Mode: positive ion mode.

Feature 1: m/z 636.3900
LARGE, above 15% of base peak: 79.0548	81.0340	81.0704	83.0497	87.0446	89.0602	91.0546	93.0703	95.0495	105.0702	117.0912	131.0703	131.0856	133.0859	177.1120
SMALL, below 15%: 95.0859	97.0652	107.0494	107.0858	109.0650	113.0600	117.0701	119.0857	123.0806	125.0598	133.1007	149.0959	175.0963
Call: By mass alone: 131.0856 C10H11+, 119.0857 C9H11+, 117.0701 C9H9+, 107.0858 C8H11+, 105.0702 C8H9+, 97.0652 C6H9O+, 95.0859 C7H11+, 95.0495 C6H7O+, 93.0703 C7H9+, 91.0546 C7H7+, 89.0602 C4H9O2+, 87.0446 C4H7O2+, 83.0497 C5H7O+, 81.0704 C6H9+, 81.0340 C5H5O+, 79.0548 C6H7+. tR 2.9 min.

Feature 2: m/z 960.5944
LARGE, above 15% of base peak: 87.0446 [C4H7O2+]	89.0602 [C4H9O2+ from *CCOCCO]	133.0859	177.1120 [C8H17O4+ from *CCOCCOCCOCCO]
SMALL, below 15%: 81.0340	90.0634	113.0598	117.0912	131.0703 [C6H11O3+]	134.0892	175.0964 [C8H15O4+]	221.1379
Call: Likely OCCOCCOCCOCCOCCOCCOCCOCCOCCOCCOCCOCCOCCOCCOCCOCCOCCOCCOCCOCCOCCO (C42H86O22, [M+NH4]+). A better scan would help confirm this. (p = 0.71). tR 2.9 min.
Chance of each structure for C42H86O22 [M+NH4]+: OCCOCCOCCOCCOCCOCCOCCOCCOCCOCCOCCOCCOCCOCCOCCOCCOCCOCCOCCOCCOCCO 0.71 | something else 0.29

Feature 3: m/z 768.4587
LARGE, above 15% of base peak: 79.0548 [C6H7+]	81.0340 [C5H5O+]	87.0446 [C4H7O2+]	89.0602 [C4H9O2+]	133.0859	177.1120 [C8H17O4+]	205.1067 [C9H17O5+]
SMALL, below 15%: 81.0704 [C6H9+]	83.0497 [C5H7O+]	91.0547 [C7H7+]	93.0703 [C7H9+]	95.0496 [C6H7O+]	95.0859 [C7H11+]	97.0652 [C6H9O+]	105.0702 [C8H9+]	107.0495 [C7H7O+]	107.0858 [C8H11+]	117.0549 [C5H9O3+]	117.0700 [C9H9+]	117.0912 [C6H13O2+]	119.0856 [C9H11+]	123.0805 [C8H11O+]	125.0598 [C7H9O2+]	129.0699 [C10H9+]	131.0705 [C6H11O3+]	131.0855 [C10H11+]	133.0650 [C9H9O+]	157.1010 [C12H13+]
Call: C33H70NO18+; most likely C33H66O18 as [M+NH4]+. No structure assigned. A better scan would help confirm this. (p = 0.71). tR 2.9 min.
Chance of each structure for C33H66O18 [M+NH4]+: O=C(O)CCOCCOCCOCCOCCOCCOCCOCCOCCOCCOCCOCCOCCOCCOCCOCCO 0.13 | COC(=O)COCCOCCOCCOCCOCCOCCOCCOCCOCCOCCOCCOCCOCCOCCOCCO 0.10 | something else 0.77

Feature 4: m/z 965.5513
LARGE, above 15% of base peak: 81.0340 [C5H5O+]	965.5493 [C42H86NaO22+ (precursor)]
SMALL, below 15%: 79.0548 [C6H7+]	81.0704 [C6H9+]	83.0497 [C5H7O+]	91.0547 [C7H7+]	93.0703 [C7H9+]	95.0496 [C6H7O+]	95.0869	97.0652 [C6H9O+]	105.0702 [C8H9+]	107.0494 [C7H7O+]	107.0859 [C8H11+]	109.0650 [C7H9O+]	117.0701 [C9H9+]	119.0858 [C9H11+]	121.0649 [C8H9O+]	123.0805 [C8H11O+]	125.0598 [C7H9O2+]	129.0700 [C10H9+]	131.0855 [C10H11+]	133.0647 [C9H9O+]	133.1011	143.0855 [C11H11+]	145.1010 [C11H13+]	149.0962 [C10H13O+]	157.1011 [C12H13+]	175.1118 [C12H15O+]
Call: [M+Na]+ of C42H86O22; best candidate, uncertain: OCCOCCOCCOCCOCCOCCOCCOCCOCCOCCOCCOCCOCCOCCOCCOCCOCCOCCOCCOCCOCCO. Another ion of the same compound would help confirm this. (p = 0.70). tR 2.9 min.

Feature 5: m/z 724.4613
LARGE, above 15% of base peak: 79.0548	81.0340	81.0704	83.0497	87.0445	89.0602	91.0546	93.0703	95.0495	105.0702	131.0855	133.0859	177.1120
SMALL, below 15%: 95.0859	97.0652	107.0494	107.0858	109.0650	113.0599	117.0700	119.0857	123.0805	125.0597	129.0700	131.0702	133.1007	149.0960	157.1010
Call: Tentative formulas, best first: C32H71NO14P+, score 0.53; C39H66NO11+, score 0.45. Under C32H71NO14P+: assigned ions: 177.1120 C8H17O4+, 157.1010 C12H13+, 149.0960 C10H13O+, 131.0855 C10H11+, 131.0702 C6H11O3+, 129.0700 C10H9+, 125.0597 C7H9O2+, 123.0805 C8H11O+, 119.0857 C9H11+, 117.0700 C9H9+, 113.0599 C6H9O2+, 109.0650 C7H9O+, 107.0858 C8H11+, 107.0494 C7H7O+, 105.0702 C8H9+, 97.0652 C6H9O+, 95.0859 C7H11+, 95.0495 C6H7O+, 93.0703 C7H9+, 91.0546 C7H7+, 89.0602 C4H9O2+, 87.0445 C4H7O2+, 83.0497 C5H7O+, 81.0704 C6H9+, 81.0340 C5H5O+, 79.0548 C6H7+. tR 2.9 min.

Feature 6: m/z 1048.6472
LARGE, above 15% of base peak: 87.0446 [C4H7O2+]	89.0602 [C4H9O2+]	133.0859	177.1120 [C8H17O4+]
SMALL, below 15%: 81.0340	90.0634	95.0495	107.0706	113.0599	117.0911	131.0703 [C6H11O3+]	134.0892	175.0965 [C8H15O4+]	221.1378
Call: [M+NH4]+ of C46H94O24; best candidate, uncertain: OCCOCCOCCOCCOCCOCCOCCOCCOCCOCCOCCOCCOCCOCCOCCOCCOCCOCCOCCOCCOCCOCCOCCO. A better scan would help confirm this. (p = 0.61). tR 2.9 min.
Chance of each structure for C46H94O24 [M+NH4]+: OCCOCCOCCOCCOCCOCCOCCOCCOCCOCCOCCOCCOCCOCCOCCOCCOCCOCCOCCOCCOCCOCCOCCO 0.61 | something else 0.39

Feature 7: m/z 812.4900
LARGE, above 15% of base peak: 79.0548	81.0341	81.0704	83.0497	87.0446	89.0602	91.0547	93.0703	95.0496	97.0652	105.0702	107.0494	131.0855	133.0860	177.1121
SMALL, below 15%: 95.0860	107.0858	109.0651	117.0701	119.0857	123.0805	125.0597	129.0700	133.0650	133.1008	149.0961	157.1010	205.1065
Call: By mass alone: 157.1010 C12H13+, 131.0855 C10H11+, 129.0700 C10H9+, 119.0857 C9H11+, 117.0701 C9H9+, 109.0651 C7H9O+, 107.0858 C8H11+, 107.0494 C7H7O+, 105.0702 C8H9+, 97.0652 C6H9O+, 95.0860 C7H11+, 95.0496 C6H7O+, 93.0703 C7H9+, 91.0547 C7H7+, 89.0602 C4H9O2+, 87.0446 C4H7O2+, 83.0497 C5H7O+, 81.0704 C6H9+, 81.0341 C5H5O+, 79.0548 C6H7+. tR 3.0 min.

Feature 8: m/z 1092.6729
LARGE, above 15% of base peak: 87.0445 [C4H7O2+]	89.0601 [C4H9O2+ from *CCOCCO]	133.0858	177.1119 [C8H17O4+ from *CCOCCOCCOCCO]
SMALL, below 15%: 79.0548	81.0340	90.0634	95.0495	107.0705	113.0598	117.0911 [C6H13O2+]	131.0703 [C6H11O3+]	134.0891	175.0964 [C8H15O4+]	221.1377
Call: Likely OCCOCCOCCOCCOCCOCCOCCOCCOCCOCCOCCOCCOCCOCCOCCOCCOCCOCCOCCOCCOCCOCCOCCOCCO (C48H98O25, [M+NH4]+). (p = 0.70). tR 3.0 min.
Chance of each structure for C48H98O25 [M+NH4]+: OCCOCCOCCOCCOCCOCCOCCOCCOCCOCCOCCOCCOCCOCCOCCOCCOCCOCCOCCOCCOCCOCCOCCOCCO 0.70 | something else 0.30

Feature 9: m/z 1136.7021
LARGE, above 15% of base peak: 87.0446 [C4H7O2+]	89.0601 [C4H9O2+]	133.0859	177.1119 [C8H17O4+]
SMALL, below 15%: 81.0340	90.0634	95.0495	107.0705	113.0599	117.0912 [C6H13O2+]	131.0703 [C6H11O3+]	134.0891	175.0965 [C8H15O4+]	221.1378
Call: [M+NH4]+ of C50H102O26; best candidate, uncertain: OCCOCCOCCOCCOCCOCCOCCOCCOCCOCCOCCOCCOCCOCCOCCOCCOCCOCCOCCOCCOCCOCCOCCOCCOCCO. (p = 0.67). tR 3.0 min.
Chance of each structure for C50H102O26 [M+NH4]+: OCCOCCOCCOCCOCCOCCOCCOCCOCCOCCOCCOCCOCCOCCOCCOCCOCCOCCOCCOCCOCCOCCOCCOCCOCCO 0.67 | something else 0.33

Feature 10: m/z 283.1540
LARGE, above 15% of base peak: 93.0703 [C7H9+]	95.0859 [C7H11+]	107.0858 [C8H11+]	135.1168 [C10H15+]	145.1011 [C11H13+]	163.1116 [C11H15O+]	181.1221 [C11H17O2+]	227.1275 [C12H19O4+ (C3H4O lost)]	228.1309	266.1754	283.1532 [C15H23O5+ (precursor)]
SMALL, below 15%: 79.0548 [C6H7+]	81.0704 [C6H9+]	83.0860 [C6H11+]	89.0602 [C4H9O2+]	95.0496 [C6H7O+]	105.0701 [C8H9+]	107.0494 [C7H7O+]	112.0759	119.0857 [C9H11+]	121.0650 [C8H9O+]	121.1013 [C9H13+]	136.1202	140.0705	146.1045	164.1151	248.1642	266.1544
Call: C15H23O5+; most likely C15H22O5 as [M+H]+. No structure assigned. (p = 0.78). tR 3.1 min.

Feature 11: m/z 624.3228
LARGE, above 15% of base peak: 89.0602 [C4H9O2+]	133.0859	193.0494 [C10H9O4+]	237.0755 [C12H13O5+]
SMALL, below 15%: 79.0548	81.0340	83.0497	87.0445	149.0232 [C8H5O3+]	177.1120 [C8H17O4+]	194.0527	238.0788	281.1016 [C14H17O6+]	325.1280 [C16H21O7+]	369.1537
Call: [M+NH4]+ of C28H46O14; a weak lead is O=C(OCCOCCOCCOCCOCCO)c1ccc(C(=O)OCCOCCOCCOCCOCCO)cc1 or something close to it. Likely class: Benzene and substituted derivatives. (p = 0.51). tR 3.1 min.
Chance of each structure for C28H46O14 [M+NH4]+: O=C(OCCOCCOCCOCCOCCO)c1ccc(C(=O)OCCOCCOCCOCCOCCO)cc1 0.33 | O=C(OCCOCCOCCOCCOCCO)c1ccccc1C(=O)OCCOCCOCCOCCOCCO (in silico) 0.04 | something else 0.63

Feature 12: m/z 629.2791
LARGE, above 15% of base peak: 629.2775 [C28H46NaO14+ (precursor)]
SMALL, below 15%: 79.0548 [C6H7+]	81.0340 [C5H5O+]	81.0704 [C6H9+]	83.0496 [C5H7O+]	87.0445 [C4H7O2+]	89.0602 [C4H9O2+]	91.0546 [C7H7+]	93.0703 [C7H9+]	95.0495 [C6H7O+]	95.0859 [C7H11+]	97.0652 [C6H9O+]	103.0392 [C4H7O3+]	105.0702 [C8H9+]	107.0494 [C7H7O+]	107.0858 [C8H11+]	117.0700 [C9H9+]	119.0856 [C9H11+]	123.0804 [C8H11O+]	125.0597 [C7H9O2+]	129.0698 [C10H9+]	131.0855 [C10H11+]	133.0648 [C9H9O+]	133.0859	133.1013	149.0961 [C10H13O+]	157.1010 [C12H13+]	463.2508 [C20H40NaO10+]
Call: Tentative composition C28H46NaO14+. Another ion of the same compound would help confirm this. (p = 0.73). tR 3.1 min.

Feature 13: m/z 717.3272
LARGE, above 15% of base peak: 79.0548 [C6H7+]	81.0340 [C5H5O+]	81.0704 [C6H9+]	83.0497 [C5H7O+]	91.0547 [C7H7+]	93.0703 [C7H9+]	95.0496 [C6H7O+]	95.0859 [C7H11+]	97.0652 [C6H9O+]	105.0702 [C8H9+]	107.0494 [C7H7O+]	107.0858 [C8H11+]	109.0650 [C7H9O+]	117.0700 [C9H9+]	119.0857 [C9H11+]	123.0805 [C8H11O+]	125.0597 [C7H9O2+]	129.0700 [C10H9+]	131.0855 [C10H11+]	133.0648 [C9H9O+]	133.1011	149.0961 [C10H13O+]	157.1010 [C12H13+]	717.3297 [C32H54NaO16+ (precursor)]
SMALL, below 15%: 121.0649 [C8H9O+]	121.1012 [C9H13+]	143.0856 [C11H11+]	145.1011 [C11H13+]
Call: C32H54NaO16+; most likely C32H54O16 as [M+Na]+. No structure assigned. Likely class: Benzene and substituted derivatives. Another ion of the same compound would help confirm this. (p = 0.85). tR 3.3 min.

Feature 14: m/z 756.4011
LARGE, above 15% of base peak: 81.0340 [C5H5O+]	89.0601 [C4H9O2+]	133.0858	149.0232 [C8H5O3+]	193.0494 [C10H9O4+]	237.0754 [C12H13O5+]
SMALL, below 15%: 79.0548 [C6H7+]	81.0704 [C6H9+]	83.0496 [C5H7O+]	87.0445 [C4H7O2+]	91.0546 [C7H7+]	93.0702 [C7H9+]	95.0495 [C6H7O+]	95.0859 [C7H11+]	97.0651 [C6H9O+]	105.0701 [C8H9+]	107.0494 [C7H7O+]	117.0700 [C9H9+]	119.0855 [C9H11+]	123.0804 [C8H11O+]	129.0699 [C10H9+]	131.0855 [C10H11+]	133.1006	177.1120 [C8H17O4+]	194.0527	238.0787	281.1016 [C14H17O6+]	325.1277 [C16H21O7+]
Call: C34H62NO17+; most likely C34H58O17 as [M+NH4]+. No structure assigned. (p = 0.88). tR 3.3 min.

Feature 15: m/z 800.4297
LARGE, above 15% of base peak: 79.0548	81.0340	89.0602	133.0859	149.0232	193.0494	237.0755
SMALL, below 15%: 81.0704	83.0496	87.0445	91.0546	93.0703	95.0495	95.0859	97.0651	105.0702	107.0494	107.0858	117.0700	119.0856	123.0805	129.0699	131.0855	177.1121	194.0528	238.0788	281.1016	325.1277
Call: By mass alone: 131.0855 C10H11+, 129.0699 C10H9+, 119.0856 C9H11+, 117.0700 C9H9+, 107.0858 C8H11+, 105.0702 C8H9+, 97.0651 C6H9O+, 95.0859 C7H11+, 95.0495 C6H7O+, 93.0703 C7H9+, 91.0546 C7H7+, 89.0602 C4H9O2+, 87.0445 C4H7O2+, 83.0496 C5H7O+, 81.0704 C6H9+, 81.0340 C5H5O+, 79.0548 C6H7+. tR 3.3 min.

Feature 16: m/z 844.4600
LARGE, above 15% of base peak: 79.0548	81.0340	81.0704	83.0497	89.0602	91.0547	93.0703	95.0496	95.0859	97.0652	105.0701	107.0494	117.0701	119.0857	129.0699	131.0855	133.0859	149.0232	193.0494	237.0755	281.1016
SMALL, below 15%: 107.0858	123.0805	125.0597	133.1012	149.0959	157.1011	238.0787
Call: By mass alone: 157.1011 C12H13+, 131.0855 C10H11+, 129.0699 C10H9+, 119.0857 C9H11+, 117.0701 C9H9+, 107.0858 C8H11+, 107.0494 C7H7O+, 105.0701 C8H9+, 97.0652 C6H9O+, 95.0859 C7H11+, 95.0496 C6H7O+, 93.0703 C7H9+, 91.0547 C7H7+, 89.0602 C4H9O2+, 83.0497 C5H7O+, 81.0704 C6H9+, 81.0340 C5H5O+, 79.0548 C6H7+. tR 3.4 min.

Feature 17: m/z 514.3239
LARGE, above 15% of base peak: 89.0602 [C4H9O2+]	215.1277 [C11H19O4+]
SMALL, below 15%: 87.0445 [C4H7O2+]	97.1015	125.0961 [C8H13O+]	133.0859	175.1477	177.1120	197.1169	216.1310	259.1537 [C13H23O5+]	260.1570	303.1797	347.2059	391.2326	479.2845 [C23H43O10+ (H2O + NH3 lost)]	480.2874
Call: C23H48NO11+; most likely C23H44O11 as [M+NH4]+. No structure assigned. (p = 0.80). tR 3.4 min.

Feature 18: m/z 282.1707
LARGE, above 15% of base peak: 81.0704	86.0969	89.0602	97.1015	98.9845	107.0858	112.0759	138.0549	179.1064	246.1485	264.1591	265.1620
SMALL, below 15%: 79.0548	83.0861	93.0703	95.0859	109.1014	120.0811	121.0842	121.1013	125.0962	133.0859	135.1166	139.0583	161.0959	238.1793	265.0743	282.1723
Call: Tentative formulas, best first: C15H24NO4+, score 0.84. The first would be C15H23NO4 as [M+H]+. Under C15H24NO4+: fragment formulas: 264.1591 C15H22NO3+, 246.1485 C15H20NO2+, 238.1793 C14H24NO2+, 179.1064 C11H15O2+, 161.0959 C11H13O+, 138.0549 C7H8NO2+, 135.1166 C10H15+, 125.0962 C8H13O+, 121.1013 C9H13+, 120.0811 C8H10N+, 112.0759 C6H10NO+, 109.1014 C8H13+, 107.0858 C8H11+, 97.1015 C7H13+, 95.0859 C7H11+, 93.0703 C7H9+, 86.0969 C5H12N+, 83.0861 C6H11+, 81.0704 C6H9+, 79.0548 C6H7+. tR 3.4 min.

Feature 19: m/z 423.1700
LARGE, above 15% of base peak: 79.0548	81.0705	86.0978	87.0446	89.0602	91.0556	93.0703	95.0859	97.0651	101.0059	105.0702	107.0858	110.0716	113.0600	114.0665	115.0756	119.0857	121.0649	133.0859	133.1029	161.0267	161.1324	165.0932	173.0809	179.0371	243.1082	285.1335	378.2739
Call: Precursor loses C6H12O6 to 243.1082. By mass alone: 161.1324 C12H17+, 119.0857 C9H11+, 107.0858 C8H11+, 105.0702 C8H9+, 97.0651 C6H9O+, 95.0859 C7H11+, 93.0703 C7H9+, 89.0602 C4H9O2+, 87.0446 C4H7O2+, 81.0705 C6H9+, 79.0548 C6H7+. Tentative formulas, best first: C19H27N4O5S+, score 0.08. tR 3.4 min.

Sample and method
Organism: Homo sapiens
Instrument: Q Exactive
Preparation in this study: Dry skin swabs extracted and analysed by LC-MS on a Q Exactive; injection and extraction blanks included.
Time: 16 days since placement
Clinical group: post rupture
Material: skin swab, left hip (dry swab)
Data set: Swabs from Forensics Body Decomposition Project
Tags: Corpse, Swab, Decomposition
